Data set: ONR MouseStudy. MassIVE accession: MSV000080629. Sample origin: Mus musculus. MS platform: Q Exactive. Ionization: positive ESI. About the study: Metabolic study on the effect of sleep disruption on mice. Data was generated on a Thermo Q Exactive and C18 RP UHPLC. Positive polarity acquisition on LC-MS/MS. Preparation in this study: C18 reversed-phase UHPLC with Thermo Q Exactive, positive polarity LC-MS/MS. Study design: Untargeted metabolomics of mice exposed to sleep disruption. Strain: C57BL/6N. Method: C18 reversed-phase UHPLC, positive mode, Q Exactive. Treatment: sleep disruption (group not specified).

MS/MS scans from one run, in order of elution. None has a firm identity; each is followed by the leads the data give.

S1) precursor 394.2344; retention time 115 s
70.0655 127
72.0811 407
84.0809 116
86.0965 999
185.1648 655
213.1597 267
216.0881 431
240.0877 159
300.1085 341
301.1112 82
Tentatively Leu-Val-Tyr, CC(C)CC(N)C(=O)NC(C(=O)NC(Cc1ccc(O)cc1)C(=O)O)C(C)C or a related isomer (C20H31N3O5, [M+H]+).
Peak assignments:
  m/z 70.0655 C4H8N+
  m/z 72.0811 C4H10N+
  m/z 84.0809 C5H10N+
  m/z 86.0965 C5H12N+
  m/z 185.1648 C10H21N2O+
  m/z 213.1597 C11H21N2O2+ (loss of C9H11NO3)
  m/z 216.0881 C12H12N2O2+•
  m/z 240.0877 C11H14NO5+ (loss of C9H18N2)

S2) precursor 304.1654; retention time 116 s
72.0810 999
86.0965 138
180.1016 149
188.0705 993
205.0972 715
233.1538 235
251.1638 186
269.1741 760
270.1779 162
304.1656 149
Likely Val-trp, CC(C)C(N)C(=O)NC(Cc1c[nH]c2ccccc12)C(=O)O or a close isomer (C16H21N3O3, [M+H]+). Class: Carboxylic acids and derivatives.
Structure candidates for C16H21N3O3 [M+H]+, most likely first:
  Val-trp, CC(C)C(N)C(=O)NC(Cc1c[nH]c2ccccc12)C(=O)O 0.79
  2-(2-aminopentanoylamino)-3-(1H-indol-3-yl)propanoic acid, CCCC(N)C(=O)NC(Cc1c[nH]c2ccccc12)C(=O)O 0.04
  none of these 0.17
Peak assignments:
  m/z 72.0810 C4H10N+
  m/z 86.0965 C5H12N+
  m/z 180.1016 C10H14NO2+ (loss of C6H8N2O)
  m/z 188.0705 C11H10NO2+ (loss of C5H12N2O)
  m/z 205.0972 C11H13N2O2+ (loss of C5H9NO)
  m/z 233.1538 C15H21O2+ (loss of CHN3O)
  m/z 251.1638 C13H21N3O2+•
  m/z 304.1656 precursor

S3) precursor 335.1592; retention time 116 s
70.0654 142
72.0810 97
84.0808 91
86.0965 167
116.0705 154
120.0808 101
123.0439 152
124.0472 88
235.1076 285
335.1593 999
Best ion formula, uncertain: C17H23N2O5+. This ion alone may not settle the call.
Peak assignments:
  m/z 70.0654 C4H8N+
  m/z 72.0810 C4H10N+
  m/z 84.0808 C5H10N+
  m/z 86.0965 C5H12N+
  m/z 116.0705 C5H10NO2+
  m/z 120.0808 C8H10N+
  m/z 123.0439 C7H7O2+
  m/z 235.1076 C12H15N2O3+ (loss of C5H8O2)
  m/z 335.1593 precursor

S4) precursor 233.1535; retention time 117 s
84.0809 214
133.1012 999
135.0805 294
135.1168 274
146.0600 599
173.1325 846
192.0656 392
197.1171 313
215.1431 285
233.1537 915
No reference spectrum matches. No confident formula. Mass differences fit H2O to 215.1431, C2H4O2 to 173.1325. Small ions: 173.1325 C13H17+, 135.1168 C10H15+, 133.1012 C10H13+, 84.0809 C5H10N+. Commonly read as 84.0809 (lysine or pipecolate immonium), though other structures fit.

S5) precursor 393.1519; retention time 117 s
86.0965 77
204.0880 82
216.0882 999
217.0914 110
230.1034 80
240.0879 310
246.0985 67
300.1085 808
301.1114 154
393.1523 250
[M+H]+ of C16H20N6O6; best candidate, uncertain: COC(=O)NC(C(=O)OC)C(O)Cc1c(C)nc2n(C)c3nc[nH]c3c(=O)n12. Class: Carboxylic acids and derivatives.
Structure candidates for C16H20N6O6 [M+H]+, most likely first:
  COC(=O)NC(C(=O)OC)C(O)Cc1c(C)nc2n(C)c3nc[nH]c3c(=O)n12 0.66
  COC(=O)NC(CC(O)c1c(C)nc2n(C)c3nc[nH]c3c(=O)n12)C(=O)OC (in silico) 0.03
  none of these 0.31
Peak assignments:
  m/z 86.0965 C5H12N+
  m/z 204.0880 C9H10N5O+ (loss of C7H11NO5)
  m/z 216.0882 C10H10N5O+ (loss of C6H11NO5)
  m/z 300.1085 C14H14N5O3+ (loss of C2H7NO3)
  m/z 393.1523 precursor

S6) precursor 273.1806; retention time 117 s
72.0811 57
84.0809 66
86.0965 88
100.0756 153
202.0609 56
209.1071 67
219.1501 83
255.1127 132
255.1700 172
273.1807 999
Best ion formula, uncertain: C13H25N2O4+.
Peak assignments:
  m/z 72.0811 C4H10N+
  m/z 84.0809 C5H10N+ (loss of C8H15NO4)
  m/z 86.0965 C5H12N+ (loss of C8H13NO4)
  m/z 100.0756 C5H10NO+ (loss of C8H15NO3)
  m/z 219.1501 C13H19N2O+ (loss of 3 H2O)
  m/z 255.1700 C13H23N2O3+ (loss of H2O)
  m/z 273.1807 precursor

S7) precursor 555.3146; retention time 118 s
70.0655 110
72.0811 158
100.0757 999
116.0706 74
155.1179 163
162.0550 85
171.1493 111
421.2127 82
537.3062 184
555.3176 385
C30H43N4O6+; most likely C30H42N4O6 as [M+H]+. No structure assigned. A better scan would help confirm this.
Peak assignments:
  m/z 70.0655 C4H8N+
  m/z 72.0811 C4H10N+
  m/z 100.0757 C5H10NO+
  m/z 116.0706 C5H10NO2+
  m/z 155.1179 C8H15N2O+
  m/z 162.0550 C9H8NO2+
  m/z 171.1493 C9H19N2O+
  m/z 421.2127 C25H29N2O4+ (loss of C5H14N2O2)
  m/z 537.3062 C30H41N4O5+ (loss of H2O)
  m/z 555.3176 precursor

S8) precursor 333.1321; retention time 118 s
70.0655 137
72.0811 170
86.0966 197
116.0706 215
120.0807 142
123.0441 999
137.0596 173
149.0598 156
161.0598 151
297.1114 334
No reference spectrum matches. No confident formula. Mass differences fit 2 H2O to 297.1114. Small ions: 120.0807 C8H10N+, 116.0706 C5H10NO2+, 86.0966 C5H12N+, 72.0811 C4H10N+, 70.0655 C4H8N+. Commonly read as 86.0966 (leucine or isoleucine immonium), though other structures fit.
